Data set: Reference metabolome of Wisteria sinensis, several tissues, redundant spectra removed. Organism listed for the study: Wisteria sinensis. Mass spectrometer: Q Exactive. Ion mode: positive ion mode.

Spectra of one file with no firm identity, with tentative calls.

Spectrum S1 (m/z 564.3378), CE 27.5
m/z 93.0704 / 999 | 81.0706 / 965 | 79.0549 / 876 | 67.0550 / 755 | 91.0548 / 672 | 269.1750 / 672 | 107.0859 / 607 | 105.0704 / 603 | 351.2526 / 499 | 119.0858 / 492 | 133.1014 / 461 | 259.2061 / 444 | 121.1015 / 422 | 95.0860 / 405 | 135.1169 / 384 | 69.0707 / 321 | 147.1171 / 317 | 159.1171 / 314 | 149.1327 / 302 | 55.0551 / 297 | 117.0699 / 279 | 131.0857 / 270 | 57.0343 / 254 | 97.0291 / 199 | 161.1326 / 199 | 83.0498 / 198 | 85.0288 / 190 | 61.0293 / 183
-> C27H50NO11+; most likely C27H46O11 as [M+NH4]+. No structure assigned. (p = 0.80).
Peaks: 351.2526 C21H35O4+ | 269.1750 C15H25O4+ | 259.2061 C18H27O+ | 161.1326 C12H17+ | 159.1171 C12H15+ | 149.1327 C11H17+ | 147.1171 C11H15+ | 135.1169 C10H15+ | 133.1014 C10H13+ | 131.0857 C10H11+ | 121.1015 C9H13+ | 119.0858 C9H11+ | 117.0699 C9H9+ | 107.0859 C8H11+ | 105.0704 C8H9+ | 97.0291 C5H5O2+ | 95.0860 C7H11+ | 93.0704 C7H9+ | 91.0548 C7H7+ | 85.0288 C4H5O2+ | 83.0498 C5H7O+ | 81.0706 C6H9+ | 79.0549 C6H7+ | 69.0707 C5H9+ | 67.0550 C5H7+ | 61.0293 C2H5O2+ | 57.0343 C3H5O+ | 55.0551 C4H7+

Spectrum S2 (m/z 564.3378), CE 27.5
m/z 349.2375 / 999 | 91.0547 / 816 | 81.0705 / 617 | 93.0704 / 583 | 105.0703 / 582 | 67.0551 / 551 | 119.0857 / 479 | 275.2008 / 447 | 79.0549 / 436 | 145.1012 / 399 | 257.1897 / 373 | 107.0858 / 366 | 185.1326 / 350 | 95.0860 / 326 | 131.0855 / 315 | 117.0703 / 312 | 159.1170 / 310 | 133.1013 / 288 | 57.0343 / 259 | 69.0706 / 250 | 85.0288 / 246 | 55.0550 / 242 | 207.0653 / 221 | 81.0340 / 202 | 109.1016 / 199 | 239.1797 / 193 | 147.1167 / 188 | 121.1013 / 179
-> C27H50NO11+; most likely C27H46O11 as [M+NH4]+. No structure assigned. (p = 0.96).
Peaks: 275.2008 C18H27O2+ | 257.1897 C18H25O+ | 239.1797 C18H23+ | 207.0653 C11H11O4+ | 185.1326 C14H17+ | 159.1170 C12H15+ | 147.1167 C11H15+ | 145.1012 C11H13+ | 133.1013 C10H13+ | 131.0855 C10H11+ | 121.1013 C9H13+ | 119.0857 C9H11+ | 117.0703 C9H9+ | 109.1016 C8H13+ | 107.0858 C8H11+ | 105.0703 C8H9+ | 95.0860 C7H11+ | 93.0704 C7H9+ | 91.0547 C7H7+ | 85.0288 C4H5O2+ | 81.0705 C6H9+ | 81.0340 C5H5O+ | 79.0549 C6H7+ | 69.0706 C5H9+ | 67.0551 C5H7+ | 57.0343 C3H5O+ | 55.0550 C4H7+

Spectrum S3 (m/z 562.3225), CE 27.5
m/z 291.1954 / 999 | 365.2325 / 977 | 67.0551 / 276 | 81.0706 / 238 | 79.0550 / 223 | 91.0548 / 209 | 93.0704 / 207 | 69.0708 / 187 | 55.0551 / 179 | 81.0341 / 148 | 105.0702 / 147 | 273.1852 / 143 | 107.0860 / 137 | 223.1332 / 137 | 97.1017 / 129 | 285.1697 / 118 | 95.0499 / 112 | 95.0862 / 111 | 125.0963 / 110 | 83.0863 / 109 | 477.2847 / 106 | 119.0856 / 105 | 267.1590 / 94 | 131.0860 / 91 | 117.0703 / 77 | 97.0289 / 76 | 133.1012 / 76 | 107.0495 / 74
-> C27H48NO11+; most likely C27H44O11 as [M+NH4]+. No structure assigned. (p = 0.87).
Peaks: 365.2325 C21H33O5+ | 291.1954 C18H27O3+ | 285.1697 C15H25O5+ | 273.1852 C18H25O2+ | 267.1590 C15H23O4+ | 223.1332 C13H19O3+ | 133.1012 C10H13+ | 131.0860 C10H11+ | 125.0963 C8H13O+ | 119.0856 C9H11+ | 117.0703 C9H9+ | 107.0860 C8H11+ | 107.0495 C7H7O+ | 105.0702 C8H9+ | 97.1017 C7H13+ | 97.0289 C5H5O2+ | 95.0862 C7H11+ | 95.0499 C6H7O+ | 93.0704 C7H9+ | 91.0548 C7H7+ | 83.0863 C6H11+ | 81.0706 C6H9+ | 81.0341 C5H5O+ | 79.0550 C6H7+ | 69.0708 C5H9+ | 67.0551 C5H7+ | 55.0551 C4H7+

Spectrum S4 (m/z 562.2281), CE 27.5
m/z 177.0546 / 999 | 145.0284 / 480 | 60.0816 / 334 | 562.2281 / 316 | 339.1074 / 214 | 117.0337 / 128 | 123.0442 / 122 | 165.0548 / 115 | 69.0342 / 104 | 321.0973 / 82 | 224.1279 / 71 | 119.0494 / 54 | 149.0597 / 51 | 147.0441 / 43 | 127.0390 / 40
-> Tentative composition C28H36NO11+. (p = 0.58).
Peaks: 562.2281 C28H36NO11+ precursor | 339.1074 C16H19O8+ | 321.0973 C16H17O7+ | 224.1279 C12H18NO3+ | 177.0546 C10H9O3+ | 165.0548 C9H9O3+ | 149.0597 C9H9O2+ | 147.0441 C9H7O2+ | 145.0284 C9H5O2+ | 127.0390 C6H7O3+ | 123.0442 C7H7O2+ | 119.0494 C8H7O+ | 117.0337 C8H5O+ | 69.0342 C4H5O+ | 60.0816 C3H10N+

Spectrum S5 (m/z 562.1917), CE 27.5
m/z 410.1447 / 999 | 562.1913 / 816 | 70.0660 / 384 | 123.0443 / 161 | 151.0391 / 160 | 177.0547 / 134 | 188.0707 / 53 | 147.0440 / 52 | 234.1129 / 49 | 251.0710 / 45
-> C27H32NO12+; most likely C27H31NO12 as [M+H]+. No structure assigned. (p = 0.85).
Peaks: 562.1913 C27H32NO12+ precursor | 410.1447 C19H24NO9+ | 251.0710 C16H11O3+ | 234.1129 C13H16NO3+ | 188.0707 C11H10NO2+ | 177.0547 C10H9O3+ | 151.0391 C8H7O3+ | 147.0440 C9H7O2+ | 123.0443 C7H7O2+ | 70.0660 C4H8N+

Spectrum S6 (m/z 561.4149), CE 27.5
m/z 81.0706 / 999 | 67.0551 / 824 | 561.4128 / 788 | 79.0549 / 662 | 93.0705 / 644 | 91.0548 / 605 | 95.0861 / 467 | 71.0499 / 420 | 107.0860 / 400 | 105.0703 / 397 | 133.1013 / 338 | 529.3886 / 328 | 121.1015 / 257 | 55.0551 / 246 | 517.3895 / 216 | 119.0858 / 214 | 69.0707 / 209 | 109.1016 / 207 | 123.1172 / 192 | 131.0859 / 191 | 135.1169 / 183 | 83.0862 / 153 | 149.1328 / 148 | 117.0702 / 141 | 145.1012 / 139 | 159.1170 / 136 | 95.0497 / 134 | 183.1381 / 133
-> Tentative composition C34H57O6+. (p = 0.59).
Peaks: 561.4128 C34H57O6+ precursor | 529.3886 C33H53O5+ loss of CH4O | 517.3895 C32H53O5+ loss of C2H4O | 183.1381 C11H19O2+ | 159.1170 C12H15+ | 149.1328 C11H17+ | 145.1012 C11H13+ | 135.1169 C10H15+ | 133.1013 C10H13+ | 131.0859 C10H11+ | 123.1172 C9H15+ | 121.1015 C9H13+ | 119.0858 C9H11+ | 117.0702 C9H9+ | 109.1016 C8H13+ | 107.0860 C8H11+ | 105.0703 C8H9+ | 95.0861 C7H11+ | 95.0497 C6H7O+ | 93.0705 C7H9+ | 91.0548 C7H7+ | 83.0862 C6H11+ | 81.0706 C6H9+ | 79.0549 C6H7+ | 71.0499 C4H7O+ | 69.0707 C5H9+ | 67.0551 C5H7+ | 55.0551 C4H7+

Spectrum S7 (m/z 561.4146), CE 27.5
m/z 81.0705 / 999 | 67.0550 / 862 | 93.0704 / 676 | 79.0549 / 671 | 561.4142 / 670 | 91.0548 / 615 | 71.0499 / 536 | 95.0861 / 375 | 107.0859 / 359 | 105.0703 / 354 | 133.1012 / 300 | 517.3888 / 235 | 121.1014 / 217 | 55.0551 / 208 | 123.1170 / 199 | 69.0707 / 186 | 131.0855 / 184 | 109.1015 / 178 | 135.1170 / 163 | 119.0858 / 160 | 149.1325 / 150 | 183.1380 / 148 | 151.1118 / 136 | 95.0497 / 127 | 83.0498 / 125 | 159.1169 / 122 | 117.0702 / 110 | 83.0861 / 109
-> Tentative composition C34H57O6+. (p = 0.59).
Peaks: 561.4142 C34H57O6+ precursor | 517.3888 C32H53O5+ loss of C2H4O | 183.1380 C11H19O2+ | 159.1169 C12H15+ | 151.1118 C10H15O+ | 149.1325 C11H17+ | 135.1170 C10H15+ | 133.1012 C10H13+ | 131.0855 C10H11+ | 123.1170 C9H15+ | 121.1014 C9H13+ | 119.0858 C9H11+ | 117.0702 C9H9+ | 109.1015 C8H13+ | 107.0859 C8H11+ | 105.0703 C8H9+ | 95.0861 C7H11+ | 95.0497 C6H7O+ | 93.0704 C7H9+ | 91.0548 C7H7+ | 83.0861 C6H11+ | 83.0498 C5H7O+ | 81.0705 C6H9+ | 79.0549 C6H7+ | 71.0499 C4H7O+ | 69.0707 C5H9+ | 67.0550 C5H7+ | 55.0551 C4H7+

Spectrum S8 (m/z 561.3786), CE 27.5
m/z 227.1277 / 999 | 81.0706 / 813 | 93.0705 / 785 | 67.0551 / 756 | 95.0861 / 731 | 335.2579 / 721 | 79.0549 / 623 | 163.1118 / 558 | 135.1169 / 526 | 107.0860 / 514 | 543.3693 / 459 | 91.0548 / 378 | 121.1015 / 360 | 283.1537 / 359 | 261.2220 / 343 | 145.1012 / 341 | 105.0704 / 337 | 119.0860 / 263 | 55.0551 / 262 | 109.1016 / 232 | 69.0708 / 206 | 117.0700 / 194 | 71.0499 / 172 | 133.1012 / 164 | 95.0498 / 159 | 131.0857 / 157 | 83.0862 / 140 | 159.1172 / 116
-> C33H53O7+; most likely C33H52O7 as [M+H]+. No structure assigned. (p = 0.76).
Peaks: 543.3693 C33H51O6+ loss of H2O | 335.2579 C21H35O3+ | 283.1537 C15H23O5+ | 261.2220 C18H29O+ | 227.1277 C12H19O4+ | 163.1118 C11H15O+ | 159.1172 C12H15+ | 145.1012 C11H13+ | 135.1169 C10H15+ | 133.1012 C10H13+ | 131.0857 C10H11+ | 121.1015 C9H13+ | 119.0860 C9H11+ | 117.0700 C9H9+ | 109.1016 C8H13+ | 107.0860 C8H11+ | 105.0704 C8H9+ | 95.0861 C7H11+ | 95.0498 C6H7O+ | 93.0705 C7H9+ | 91.0548 C7H7+ | 83.0862 C6H11+ | 81.0706 C6H9+ | 79.0549 C6H7+ | 71.0499 C4H7O+ | 69.0708 C5H9+ | 67.0551 C5H7+ | 55.0551 C4H7+

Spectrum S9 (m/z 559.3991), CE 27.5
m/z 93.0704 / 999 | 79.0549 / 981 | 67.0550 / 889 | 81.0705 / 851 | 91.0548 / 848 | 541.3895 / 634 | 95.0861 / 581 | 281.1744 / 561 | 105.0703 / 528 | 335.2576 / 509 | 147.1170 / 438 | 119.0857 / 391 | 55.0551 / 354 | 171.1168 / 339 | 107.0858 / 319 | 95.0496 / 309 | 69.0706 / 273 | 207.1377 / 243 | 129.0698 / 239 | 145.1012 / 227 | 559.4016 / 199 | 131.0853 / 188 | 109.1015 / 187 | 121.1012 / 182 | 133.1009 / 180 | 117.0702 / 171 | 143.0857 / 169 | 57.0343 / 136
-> Tentative composition C34H55O6+. (p = 0.81).
Peaks: 559.4016 C34H55O6+ precursor | 541.3895 C34H53O5+ loss of H2O | 335.2576 C21H35O3+ | 281.1744 C16H25O4+ | 207.1377 C13H19O2+ | 171.1168 C13H15+ | 147.1170 C11H15+ | 145.1012 C11H13+ | 143.0857 C11H11+ | 133.1009 C10H13+ | 131.0853 C10H11+ | 129.0698 C10H9+ | 121.1012 C9H13+ | 119.0857 C9H11+ | 117.0702 C9H9+ | 109.1015 C8H13+ | 107.0858 C8H11+ | 105.0703 C8H9+ | 95.0861 C7H11+ | 95.0496 C6H7O+ | 93.0704 C7H9+ | 91.0548 C7H7+ | 81.0705 C6H9+ | 79.0549 C6H7+ | 69.0706 C5H9+ | 67.0550 C5H7+ | 57.0343 C3H5O+ | 55.0551 C4H7+

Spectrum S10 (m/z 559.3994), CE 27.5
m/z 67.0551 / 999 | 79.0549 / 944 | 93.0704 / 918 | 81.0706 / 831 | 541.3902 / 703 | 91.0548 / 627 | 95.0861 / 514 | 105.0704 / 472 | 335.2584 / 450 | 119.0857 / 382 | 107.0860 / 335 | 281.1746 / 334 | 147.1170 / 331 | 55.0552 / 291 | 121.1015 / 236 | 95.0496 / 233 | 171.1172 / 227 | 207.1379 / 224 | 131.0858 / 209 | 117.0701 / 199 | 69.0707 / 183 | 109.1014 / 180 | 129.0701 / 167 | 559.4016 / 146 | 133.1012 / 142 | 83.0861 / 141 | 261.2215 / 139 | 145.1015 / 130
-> Tentative composition C34H55O6+. (p = 0.81).
Peaks: 559.4016 C34H55O6+ precursor | 541.3902 C34H53O5+ loss of H2O | 335.2584 C21H35O3+ | 281.1746 C16H25O4+ | 261.2215 C18H29O+ | 207.1379 C13H19O2+ | 171.1172 C13H15+ | 147.1170 C11H15+ | 145.1015 C11H13+ | 133.1012 C10H13+ | 131.0858 C10H11+ | 129.0701 C10H9+ | 121.1015 C9H13+ | 119.0857 C9H11+ | 117.0701 C9H9+ | 109.1014 C8H13+ | 107.0860 C8H11+ | 105.0704 C8H9+ | 95.0861 C7H11+ | 95.0496 C6H7O+ | 93.0704 C7H9+ | 91.0548 C7H7+ | 83.0861 C6H11+ | 81.0706 C6H9+ | 79.0549 C6H7+ | 69.0707 C5H9+ | 67.0551 C5H7+ | 55.0552 C4H7+

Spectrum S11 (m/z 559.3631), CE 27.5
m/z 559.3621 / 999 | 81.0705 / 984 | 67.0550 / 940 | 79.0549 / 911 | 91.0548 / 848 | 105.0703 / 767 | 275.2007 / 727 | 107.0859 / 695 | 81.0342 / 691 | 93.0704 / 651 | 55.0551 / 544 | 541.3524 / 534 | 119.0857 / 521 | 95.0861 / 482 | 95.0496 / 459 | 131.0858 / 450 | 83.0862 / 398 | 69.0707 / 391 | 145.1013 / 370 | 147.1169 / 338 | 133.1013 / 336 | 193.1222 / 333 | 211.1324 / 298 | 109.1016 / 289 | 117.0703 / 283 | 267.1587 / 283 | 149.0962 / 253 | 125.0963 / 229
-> Tentative composition C33H51O7+. (p = 0.81).
Peaks: 559.3621 C33H51O7+ precursor | 541.3524 C33H49O6+ loss of H2O | 275.2007 C18H27O2+ | 267.1587 C15H23O4+ | 211.1324 C12H19O3+ | 193.1222 C12H17O2+ | 149.0962 C10H13O+ | 147.1169 C11H15+ | 145.1013 C11H13+ | 133.1013 C10H13+ | 131.0858 C10H11+ | 125.0963 C8H13O+ | 119.0857 C9H11+ | 117.0703 C9H9+ | 109.1016 C8H13+ | 107.0859 C8H11+ | 105.0703 C8H9+ | 95.0861 C7H11+ | 95.0496 C6H7O+ | 93.0704 C7H9+ | 91.0548 C7H7+ | 83.0862 C6H11+ | 81.0705 C6H9+ | 81.0342 C5H5O+ | 79.0549 C6H7+ | 69.0707 C5H9+ | 67.0550 C5H7+ | 55.0551 C4H7+

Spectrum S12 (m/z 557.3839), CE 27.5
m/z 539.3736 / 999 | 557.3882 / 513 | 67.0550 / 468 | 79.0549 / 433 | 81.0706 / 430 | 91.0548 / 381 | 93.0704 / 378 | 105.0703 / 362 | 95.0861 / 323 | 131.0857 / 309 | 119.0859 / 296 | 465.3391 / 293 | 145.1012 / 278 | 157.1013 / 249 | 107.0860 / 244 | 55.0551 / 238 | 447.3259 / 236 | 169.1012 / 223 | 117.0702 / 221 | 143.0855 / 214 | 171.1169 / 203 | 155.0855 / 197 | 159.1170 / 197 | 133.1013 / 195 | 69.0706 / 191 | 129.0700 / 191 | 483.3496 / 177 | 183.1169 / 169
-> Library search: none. No confident formula. Losses from the precursor: H2O to 539.3736. Low-mass fragments fit 171.1169 C13H15+, 169.1012 C13H13+, 159.1170 C12H15+, 157.1013 C12H13+, 155.0855 C12H11+, 145.1012 C11H13+, 143.0855 C11H11+, 133.1013 C10H13+, 131.0857 C10H11+, 129.0700 C10H9+, 119.0859 C9H11+, 117.0702 C9H9+, 107.0860 C8H11+, 105.0703 C8H9+, 95.0861 C7H11+, 93.0704 C7H9+, 91.0548 C7H7+. Possible markers: 91.0548 (benzyl or tropylium).

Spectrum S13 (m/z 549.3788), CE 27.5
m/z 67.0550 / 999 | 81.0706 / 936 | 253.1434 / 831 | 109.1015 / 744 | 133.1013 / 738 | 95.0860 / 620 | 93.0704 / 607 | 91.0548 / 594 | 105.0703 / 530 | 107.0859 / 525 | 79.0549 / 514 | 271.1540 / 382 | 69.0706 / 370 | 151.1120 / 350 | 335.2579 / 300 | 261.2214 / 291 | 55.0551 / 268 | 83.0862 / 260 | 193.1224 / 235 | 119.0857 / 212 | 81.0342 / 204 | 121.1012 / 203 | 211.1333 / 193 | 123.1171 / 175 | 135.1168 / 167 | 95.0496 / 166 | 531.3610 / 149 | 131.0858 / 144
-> Tentative composition C32H53O7+.
Peaks: 335.2579 C21H35O3+ | 271.1540 C14H23O5+ | 261.2214 C18H29O+ | 253.1434 C14H21O4+ | 211.1333 C12H19O3+ | 193.1224 C12H17O2+ | 151.1120 C10H15O+ | 135.1168 C10H15+ | 133.1013 C10H13+ | 131.0858 C10H11+ | 123.1171 C9H15+ | 121.1012 C9H13+ | 119.0857 C9H11+ | 109.1015 C8H13+ | 107.0859 C8H11+ | 105.0703 C8H9+ | 95.0860 C7H11+ | 95.0496 C6H7O+ | 93.0704 C7H9+ | 91.0548 C7H7+ | 83.0862 C6H11+ | 81.0706 C6H9+ | 81.0342 C5H5O+ | 79.0549 C6H7+ | 69.0706 C5H9+ | 67.0550 C5H7+ | 55.0551 C4H7+

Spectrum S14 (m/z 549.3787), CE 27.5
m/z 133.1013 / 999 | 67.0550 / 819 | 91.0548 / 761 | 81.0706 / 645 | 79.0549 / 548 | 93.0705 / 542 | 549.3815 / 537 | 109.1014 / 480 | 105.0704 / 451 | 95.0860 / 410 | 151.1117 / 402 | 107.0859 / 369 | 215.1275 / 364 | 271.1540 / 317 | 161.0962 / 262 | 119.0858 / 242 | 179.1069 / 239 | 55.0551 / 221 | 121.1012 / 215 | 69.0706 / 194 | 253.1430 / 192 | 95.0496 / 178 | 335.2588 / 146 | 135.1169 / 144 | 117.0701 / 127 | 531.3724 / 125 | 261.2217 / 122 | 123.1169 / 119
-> Tentative composition C32H53O7+.
Peaks: 549.3815 C32H53O7+ precursor | 335.2588 C21H35O3+ | 271.1540 C14H23O5+ | 261.2217 C18H29O+ | 253.1430 C14H21O4+ | 215.1275 C11H19O4+ | 179.1069 C11H15O2+ | 161.0962 C11H13O+ | 151.1117 C10H15O+ | 135.1169 C10H15+ | 133.1013 C10H13+ | 123.1169 C9H15+ | 121.1012 C9H13+ | 119.0858 C9H11+ | 117.0701 C9H9+ | 109.1014 C8H13+ | 107.0859 C8H11+ | 105.0704 C8H9+ | 95.0860 C7H11+ | 95.0496 C6H7O+ | 93.0705 C7H9+ | 91.0548 C7H7+ | 81.0706 C6H9+ | 79.0549 C6H7+ | 69.0706 C5H9+ | 67.0550 C5H7+ | 55.0551 C4H7+

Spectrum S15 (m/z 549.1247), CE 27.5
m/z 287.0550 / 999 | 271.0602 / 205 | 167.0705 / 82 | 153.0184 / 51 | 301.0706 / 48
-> Tentative composition C25H25O14+. (p = 0.61).
Peaks: 301.0706 C16H13O6+ | 287.0550 C15H11O6+ | 271.0602 C15H11O5+ | 167.0705 C9H11O3+ | 153.0184 C7H5O4+

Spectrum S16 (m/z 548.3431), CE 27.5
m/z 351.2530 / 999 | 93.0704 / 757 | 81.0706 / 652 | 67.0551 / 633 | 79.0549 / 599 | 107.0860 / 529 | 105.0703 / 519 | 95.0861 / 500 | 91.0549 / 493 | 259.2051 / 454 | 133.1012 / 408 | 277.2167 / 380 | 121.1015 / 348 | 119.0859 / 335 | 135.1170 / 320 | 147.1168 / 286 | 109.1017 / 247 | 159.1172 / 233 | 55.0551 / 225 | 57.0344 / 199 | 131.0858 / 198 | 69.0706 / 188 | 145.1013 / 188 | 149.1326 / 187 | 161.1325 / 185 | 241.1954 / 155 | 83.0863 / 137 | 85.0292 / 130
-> A weak lead: MGMG 18:3;O, C27H46O10, [M+NH4]+. (p = 0.55).
Peaks: 351.2530 C21H35O4+ | 277.2167 C18H29O2+ | 259.2051 C18H27O+ | 241.1954 C18H25+ | 161.1325 C12H17+ | 159.1172 C12H15+ | 149.1326 C11H17+ | 147.1168 C11H15+ | 145.1013 C11H13+ | 135.1170 C10H15+ | 133.1012 C10H13+ | 131.0858 C10H11+ | 121.1015 C9H13+ | 119.0859 C9H11+ | 109.1017 C8H13+ | 107.0860 C8H11+ | 105.0703 C8H9+ | 95.0861 C7H11+ | 93.0704 C7H9+ | 91.0549 C7H7+ | 85.0292 C4H5O2+ | 83.0863 C6H11+ | 81.0706 C6H9+ | 79.0549 C6H7+ | 69.0706 C5H9+ | 67.0551 C5H7+ | 57.0344 C3H5O+ | 55.0551 C4H7+

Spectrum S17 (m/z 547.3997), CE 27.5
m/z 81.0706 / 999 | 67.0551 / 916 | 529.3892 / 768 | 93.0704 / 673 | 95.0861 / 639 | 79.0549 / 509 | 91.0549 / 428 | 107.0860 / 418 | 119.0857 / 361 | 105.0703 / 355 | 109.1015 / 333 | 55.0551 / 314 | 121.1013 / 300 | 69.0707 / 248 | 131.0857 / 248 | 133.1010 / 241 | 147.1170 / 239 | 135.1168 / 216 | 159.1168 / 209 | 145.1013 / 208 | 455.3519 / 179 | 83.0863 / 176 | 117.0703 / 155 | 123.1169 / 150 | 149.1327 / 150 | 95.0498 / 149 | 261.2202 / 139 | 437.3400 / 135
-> Tentative composition C33H55O6+. (p = 0.81).
Peaks: 529.3892 C33H53O5+ loss of H2O | 455.3519 C30H47O3+ loss of C3H8O3 | 159.1168 C12H15+ | 149.1327 C11H17+ | 147.1170 C11H15+ | 145.1013 C11H13+ | 135.1168 C10H15+ | 133.1010 C10H13+ | 131.0857 C10H11+ | 123.1169 C9H15+ | 121.1013 C9H13+ | 119.0857 C9H11+ | 117.0703 C9H9+ | 109.1015 C8H13+ | 107.0860 C8H11+ | 105.0703 C8H9+ | 95.0861 C7H11+ | 95.0498 C6H7O+ | 93.0704 C7H9+ | 91.0549 C7H7+ | 83.0863 C6H11+ | 81.0706 C6H9+ | 79.0549 C6H7+ | 69.0707 C5H9+ | 67.0551 C5H7+ | 55.0551 C4H7+

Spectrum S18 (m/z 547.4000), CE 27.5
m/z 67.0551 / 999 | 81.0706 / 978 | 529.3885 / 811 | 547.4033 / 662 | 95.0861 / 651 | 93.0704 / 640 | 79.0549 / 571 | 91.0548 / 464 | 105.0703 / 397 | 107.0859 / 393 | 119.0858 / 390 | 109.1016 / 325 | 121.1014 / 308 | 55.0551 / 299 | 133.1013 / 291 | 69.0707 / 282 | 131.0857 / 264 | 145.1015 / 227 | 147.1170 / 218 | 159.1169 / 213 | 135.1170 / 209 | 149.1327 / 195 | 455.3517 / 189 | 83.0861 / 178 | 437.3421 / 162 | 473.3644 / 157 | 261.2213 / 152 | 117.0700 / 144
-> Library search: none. No confident formula. Low-mass fragments fit 159.1169 C12H15+, 149.1327 C11H17+, 147.1170 C11H15+, 145.1015 C11H13+, 135.1170 C10H15+, 133.1013 C10H13+, 131.0857 C10H11+, 121.1014 C9H13+, 119.0858 C9H11+, 117.0700 C9H9+, 109.1016 C8H13+, 107.0859 C8H11+, 105.0703 C8H9+, 95.0861 C7H11+, 93.0704 C7H9+, 91.0548 C7H7+, 83.0861 C6H11+. Possible markers: 91.0548 (benzyl or tropylium).

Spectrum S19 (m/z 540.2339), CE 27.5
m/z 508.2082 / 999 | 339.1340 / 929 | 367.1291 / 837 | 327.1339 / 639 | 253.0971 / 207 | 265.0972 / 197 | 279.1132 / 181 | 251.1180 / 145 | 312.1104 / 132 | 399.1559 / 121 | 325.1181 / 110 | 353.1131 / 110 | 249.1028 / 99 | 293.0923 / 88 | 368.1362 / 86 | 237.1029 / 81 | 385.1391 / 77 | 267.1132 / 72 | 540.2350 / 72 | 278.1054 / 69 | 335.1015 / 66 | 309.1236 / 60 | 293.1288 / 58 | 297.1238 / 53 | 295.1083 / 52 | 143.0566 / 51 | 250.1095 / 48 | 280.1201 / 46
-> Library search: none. Tentative formulas, best first: C28H34N3O8+, score 0.41. Losses from the precursor: CH4O to 508.2082.
